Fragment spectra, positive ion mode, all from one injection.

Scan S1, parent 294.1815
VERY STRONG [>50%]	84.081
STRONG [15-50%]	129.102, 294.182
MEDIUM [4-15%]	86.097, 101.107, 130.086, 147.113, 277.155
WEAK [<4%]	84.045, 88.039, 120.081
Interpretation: Assigned ions: 277.155 C15H21N2O3+, 129.102 C6H13N2O+, 86.097 C5H12N+, 84.081 C5H10N+. [M+H]+ of C15H23N3O3; a weak lead is Lysylphenylalanine, NCCCCC(N)C(=O)NC(Cc1ccccc1)C(=O)O or something close to it. Estimated probability 0.58. RT 1.8 min.
Possible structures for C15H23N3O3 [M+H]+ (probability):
- Lysylphenylalanine, NCCCCC(N)C(=O)NC(Cc1ccccc1)C(=O)O 58%
- phenylalanyllysine, NCCCCC(NC(=O)C(N)Cc1ccccc1)C(=O)O 6%
- something else 36%

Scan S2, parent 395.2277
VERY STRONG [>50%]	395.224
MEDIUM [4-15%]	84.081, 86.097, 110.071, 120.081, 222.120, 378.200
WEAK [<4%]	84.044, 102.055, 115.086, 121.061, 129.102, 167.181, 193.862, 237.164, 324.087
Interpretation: Neutral losses: NH3 to 378.200. Low-mass fragments fit 120.081 C8H10N+, 86.097 C5H12N+, 84.081 C5H10N+. No formula scored well. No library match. RT 2.8 min.

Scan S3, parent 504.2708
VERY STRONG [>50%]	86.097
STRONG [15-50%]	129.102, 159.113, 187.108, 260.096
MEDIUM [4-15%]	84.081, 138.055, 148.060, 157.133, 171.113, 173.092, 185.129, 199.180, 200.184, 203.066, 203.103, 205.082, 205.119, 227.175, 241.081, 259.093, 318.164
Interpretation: Low-mass fragments fit 138.055 C7H8NO2+, 86.097 C5H12N+, 84.081 C5H10N+. No formula scored well. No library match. RT 1.7 min.

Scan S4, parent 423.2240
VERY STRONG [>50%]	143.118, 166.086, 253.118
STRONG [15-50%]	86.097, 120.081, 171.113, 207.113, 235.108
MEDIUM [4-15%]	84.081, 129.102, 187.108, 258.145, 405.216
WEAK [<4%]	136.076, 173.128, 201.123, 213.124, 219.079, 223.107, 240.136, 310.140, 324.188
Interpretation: C20H31N4O6+; most likely C20H30N4O6 as [M+H]+. No structure assigned. Likely class: Polypeptides. A better scan would help confirm this. Estimated probability 0.90. RT 2.3 min.
Possible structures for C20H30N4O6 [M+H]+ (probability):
- CC(C)CC(NC(=O)CN)C(=O)NC(CO)C(=O)NC(Cc1ccccc1)C(=O)O (in silico) 10%
- CCC(C)C(NC(=O)CN)C(=O)NC(CO)C(=O)NC(Cc1ccccc1)C(=O)O (in silico) 5%
- something else 85%

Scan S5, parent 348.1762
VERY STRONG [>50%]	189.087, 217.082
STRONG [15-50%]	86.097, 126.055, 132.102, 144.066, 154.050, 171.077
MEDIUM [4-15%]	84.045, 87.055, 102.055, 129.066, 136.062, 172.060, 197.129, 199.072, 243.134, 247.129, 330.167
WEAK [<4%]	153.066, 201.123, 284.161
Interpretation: Peaks explained: 217.082 C8H13N2O5+, 189.087 C7H13N2O4+, 171.077 C7H11N2O3+, 154.050 C7H8NO3+, 126.055 C6H8NO2+, 86.097 C5H12N+. [M+H]+ of C14H25N3O7; a weak lead is Ser-Glu-Ile, CCC(C)C(NC(=O)C(CCC(=O)O)NC(=O)C(N)CO)C(=O)O or something close to it. Estimated probability 0.52. RT 1.2 min.
Possible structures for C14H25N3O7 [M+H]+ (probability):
- Ser-Glu-Leu, CC(C)CC(NC(=O)C(CCC(=O)O)NC(=O)C(N)CO)C(=O)O 24%
- Ser-Glu-Ile, CCC(C)C(NC(=O)C(CCC(=O)O)NC(=O)C(N)CO)C(=O)O 7%
- something else 69%

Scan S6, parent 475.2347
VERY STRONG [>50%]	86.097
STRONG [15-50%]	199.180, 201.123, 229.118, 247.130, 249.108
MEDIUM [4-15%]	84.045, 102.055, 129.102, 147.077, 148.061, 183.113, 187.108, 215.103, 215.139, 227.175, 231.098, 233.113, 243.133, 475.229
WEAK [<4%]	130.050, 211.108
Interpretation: Low-mass fragments fit 102.055 C4H8NO2+, 86.097 C5H12N+, 84.045 C4H6NO+. No formula scored well. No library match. RT 1.6 min.

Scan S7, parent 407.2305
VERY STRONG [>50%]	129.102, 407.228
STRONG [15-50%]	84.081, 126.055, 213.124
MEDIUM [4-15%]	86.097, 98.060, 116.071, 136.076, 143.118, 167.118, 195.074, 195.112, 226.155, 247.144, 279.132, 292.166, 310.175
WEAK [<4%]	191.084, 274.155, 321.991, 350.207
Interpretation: Low-mass fragments fit 116.071 C5H10NO2+, 86.097 C5H12N+, 84.081 C5H10N+. No formula scored well. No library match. RT 1.5 min.

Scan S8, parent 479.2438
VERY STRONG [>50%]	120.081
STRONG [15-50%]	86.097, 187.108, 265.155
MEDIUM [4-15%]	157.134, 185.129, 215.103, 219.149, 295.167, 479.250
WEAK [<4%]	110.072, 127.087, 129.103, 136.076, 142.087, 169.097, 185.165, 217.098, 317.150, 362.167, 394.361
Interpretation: Low-mass fragments fit 120.081 C8H10N+, 86.097 C5H12N+. No formula scored well. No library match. RT 2.6 min.

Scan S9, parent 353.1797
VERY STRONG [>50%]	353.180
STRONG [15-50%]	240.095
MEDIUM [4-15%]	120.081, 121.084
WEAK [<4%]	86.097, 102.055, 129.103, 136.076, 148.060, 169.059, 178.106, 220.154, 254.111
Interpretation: C14H26N4NaO5+; most likely C14H26N4O5 as [M+Na]+. No structure assigned. Another ion of the same compound would help confirm this. Estimated probability 0.88. RT 1.2 min.

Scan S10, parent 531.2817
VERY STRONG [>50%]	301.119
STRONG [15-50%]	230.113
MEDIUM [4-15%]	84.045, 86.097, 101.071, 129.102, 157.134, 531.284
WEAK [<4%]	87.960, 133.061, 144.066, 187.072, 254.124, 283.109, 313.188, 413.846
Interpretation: Low-mass fragments fit 157.134 C8H17N2O+, 101.071 C4H9N2O+, 86.097 C5H12N+. No formula scored well. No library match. RT 1.5 min.

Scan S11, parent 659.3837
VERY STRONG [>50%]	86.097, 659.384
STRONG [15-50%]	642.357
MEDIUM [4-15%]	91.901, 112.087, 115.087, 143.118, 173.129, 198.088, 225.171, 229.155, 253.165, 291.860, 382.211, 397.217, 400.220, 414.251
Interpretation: Neutral losses: NH3 to 642.357. Fragment formulas: 642.357 C27H48N9O9+, 229.155 C11H21N2O3+, 86.097 C5H12N+. C27H51N10O9+; most likely C27H50N10O9 as [M+H]+. No structure assigned. Estimated probability 0.82. RT 2.2 min.

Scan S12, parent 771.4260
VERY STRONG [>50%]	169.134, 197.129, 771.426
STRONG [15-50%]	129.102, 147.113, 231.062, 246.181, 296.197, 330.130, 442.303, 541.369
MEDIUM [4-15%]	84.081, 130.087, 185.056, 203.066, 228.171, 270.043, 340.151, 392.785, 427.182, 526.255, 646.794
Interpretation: C34H59N8O12+; most likely C34H58N8O12 as [M+H]+. No structure assigned. Estimated probability 0.80. RT 2.0 min.

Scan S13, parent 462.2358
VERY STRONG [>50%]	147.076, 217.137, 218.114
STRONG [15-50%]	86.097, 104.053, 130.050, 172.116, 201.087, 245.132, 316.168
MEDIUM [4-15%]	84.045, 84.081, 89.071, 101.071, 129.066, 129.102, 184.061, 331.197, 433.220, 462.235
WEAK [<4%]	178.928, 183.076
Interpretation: C19H36N5O6S+; most likely C19H35N5O6S as [M+H]+. No structure assigned. Estimated probability 0.72. RT 1.4 min.

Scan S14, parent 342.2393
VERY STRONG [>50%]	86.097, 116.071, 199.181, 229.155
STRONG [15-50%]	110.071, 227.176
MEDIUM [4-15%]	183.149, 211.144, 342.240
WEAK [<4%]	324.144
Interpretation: Peaks explained: 229.155 C11H21N2O3+, 116.071 C5H10NO2+, 86.097 C5H12N+. [M+H]+ of C17H31N3O4; a weak lead is Ile-Ile-Pro, CCC(C)C(N)C(=O)NC(C(=O)N1CCCC1C(=O)O)C(C)CC or something close to it. Estimated probability 0.52. RT 2.3 min.
Possible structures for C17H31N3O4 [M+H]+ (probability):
- Ile-Ile-Pro, CCC(C)C(N)C(=O)NC(C(=O)N1CCCC1C(=O)O)C(C)CC 25%
- Ile-Leu-Pro, CCC(C)C(N)C(=O)NC(CC(C)C)C(=O)N1CCCC1C(=O)O 8%
- Leu-Ile-Pro, CCC(C)C(NC(=O)C(N)CC(C)C)C(=O)N1CCCC1C(=O)O 5%
- Leu-Leu-Pro, CC(C)CC(N)C(=O)NC(CC(C)C)C(=O)N1CCCC1C(=O)O 5%
- something else 57%

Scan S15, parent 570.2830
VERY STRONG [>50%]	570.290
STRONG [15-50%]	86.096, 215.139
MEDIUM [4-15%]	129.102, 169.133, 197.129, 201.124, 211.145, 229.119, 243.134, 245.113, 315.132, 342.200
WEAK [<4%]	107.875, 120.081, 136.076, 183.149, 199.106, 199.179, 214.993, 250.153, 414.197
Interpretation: Low-mass fragments fit 136.076 C8H10NO+, 120.081 C8H10N+, 86.096 C5H12N+. No formula scored well. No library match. RT 2.7 min.

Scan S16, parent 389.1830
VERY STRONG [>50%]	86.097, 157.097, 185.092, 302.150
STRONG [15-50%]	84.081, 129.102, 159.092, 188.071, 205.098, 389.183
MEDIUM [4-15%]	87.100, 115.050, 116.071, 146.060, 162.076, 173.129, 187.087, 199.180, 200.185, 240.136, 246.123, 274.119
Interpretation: Peaks explained: 302.150 C16H20N3O3+, 188.071 C11H10NO2+, 185.092 C8H13N2O3+, 157.097 C7H13N2O2+, 129.102 C6H13N2O+, 86.097 C5H12N+. [M+H]+ of C19H24N4O5; a weak lead is NC(CO)C(=O)N1CCCC1C(=O)NC(Cc1c[nH]c2ccccc12)C(=O)O or something close to it. Estimated probability 0.52. RT 2.2 min.
Possible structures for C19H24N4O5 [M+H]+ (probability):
- NC(CO)C(=O)N1CCCC1C(=O)NC(Cc1c[nH]c2ccccc12)C(=O)O 38%
- something else 62%

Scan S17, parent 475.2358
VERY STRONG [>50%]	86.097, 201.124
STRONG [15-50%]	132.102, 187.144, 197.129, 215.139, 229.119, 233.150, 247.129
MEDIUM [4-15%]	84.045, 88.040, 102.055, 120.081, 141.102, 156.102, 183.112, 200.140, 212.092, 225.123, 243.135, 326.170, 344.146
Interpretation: Low-mass fragments fit 120.081 C8H10N+, 86.097 C5H12N+, 84.045 C4H6NO+. No formula scored well. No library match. RT 2.4 min.

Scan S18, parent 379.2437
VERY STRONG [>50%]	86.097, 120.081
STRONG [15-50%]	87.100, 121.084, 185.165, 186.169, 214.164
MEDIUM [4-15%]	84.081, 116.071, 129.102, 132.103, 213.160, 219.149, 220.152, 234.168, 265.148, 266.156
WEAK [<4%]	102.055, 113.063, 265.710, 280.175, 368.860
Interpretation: Tentative composition C20H32N3O4+. What was isolated is the M+1 isotope of that ion. Estimated probability 0.52. RT 2.7 min.

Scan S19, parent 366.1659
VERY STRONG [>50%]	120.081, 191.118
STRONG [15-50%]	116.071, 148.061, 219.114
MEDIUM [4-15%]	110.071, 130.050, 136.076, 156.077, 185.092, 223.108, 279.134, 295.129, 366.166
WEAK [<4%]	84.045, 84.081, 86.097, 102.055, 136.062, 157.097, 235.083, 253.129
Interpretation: Fragments: 223.108 C11H15N2O3+, 219.114 C12H15N2O2+, 191.118 C11H15N2O+, 148.061 C5H10NO4+, 120.081 C8H10N+, 116.071 C5H10NO2+. C17H24N3O6+; most likely C17H23N3O6 as [M+H]+. No structure assigned. Likely class: Polypeptides. Estimated probability 1.00. RT 1.2 min.
Possible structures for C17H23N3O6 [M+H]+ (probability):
- Phe-Ala-Glu, CC(NC(=O)C(N)Cc1ccccc1)C(=O)NC(CCC(=O)O)C(=O)O 9%
- Ala-Phe-Glu, CC(N)C(=O)NC(Cc1ccccc1)C(=O)NC(CCC(=O)O)C(=O)O 6%
- something else 85%

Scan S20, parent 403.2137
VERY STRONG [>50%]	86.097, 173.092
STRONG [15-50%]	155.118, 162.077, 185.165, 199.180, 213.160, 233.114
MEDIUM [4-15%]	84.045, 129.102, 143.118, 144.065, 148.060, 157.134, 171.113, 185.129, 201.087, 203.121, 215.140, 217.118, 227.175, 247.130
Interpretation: Low-mass fragments fit 143.118 C7H15N2O+, 86.097 C5H12N+, 84.045 C4H6NO+. No formula scored well. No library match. RT 1.1 min.

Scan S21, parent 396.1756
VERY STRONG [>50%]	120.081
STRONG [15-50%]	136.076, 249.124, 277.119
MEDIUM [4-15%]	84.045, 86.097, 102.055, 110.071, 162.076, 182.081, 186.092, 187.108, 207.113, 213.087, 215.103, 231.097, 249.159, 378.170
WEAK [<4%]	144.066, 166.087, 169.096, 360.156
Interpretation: Assigned ions: 277.119 C14H17N2O4+, 249.124 C13H17N2O3+, 136.076 C8H10NO+, 120.081 C8H10N+. [M+H]+ of C18H25N3O7; a weak lead is Phe-Glu-Thr, CC(O)C(NC(=O)C(CCC(=O)O)NC(=O)C(N)Cc1ccccc1)C(=O)O or something close to it. Estimated probability 0.52. RT 1.5 min.
Possible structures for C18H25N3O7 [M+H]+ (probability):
- Phe-Glu-Thr, CC(O)C(NC(=O)C(CCC(=O)O)NC(=O)C(N)Cc1ccccc1)C(=O)O 40%
- Glu-Phe-Thr, CC(O)C(NC(=O)C(Cc1ccccc1)NC(=O)C(N)CCC(=O)O)C(=O)O 20%
- something else 40%

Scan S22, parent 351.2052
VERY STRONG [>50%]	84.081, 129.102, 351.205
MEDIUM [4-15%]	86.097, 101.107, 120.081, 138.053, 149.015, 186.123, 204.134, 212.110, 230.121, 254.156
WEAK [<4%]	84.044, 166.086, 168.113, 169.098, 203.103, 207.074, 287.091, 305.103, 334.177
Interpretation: Peaks explained: 129.102 C6H13N2O+, 84.081 C5H10N+. [M+H]+ of C17H26N4O4; probably Lys-Gly-Phe, NCCCCC(N)C(=O)NCC(=O)NC(Cc1ccccc1)C(=O)O or a near isomer. Estimated probability 0.73. RT 1.8 min.
Possible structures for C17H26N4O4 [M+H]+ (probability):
- Lys-Gly-Phe, NCCCCC(N)C(=O)NCC(=O)NC(Cc1ccccc1)C(=O)O 73%
- something else 27%

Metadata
Species: Bacillus subtilis
Instrument: Q Exactive
Preparation in this study: Cells grown in LB, quenched in cold methanol, sonicated, dried, resuspended in 50% methanol with 1% formic acid. Q Exactive, C18 Kinetex column, water/acetonitrile with formic acid gradient, positive mode data-dependent MS/MS.
Dataset: Bacillus-Fungus interaction IV
Tags: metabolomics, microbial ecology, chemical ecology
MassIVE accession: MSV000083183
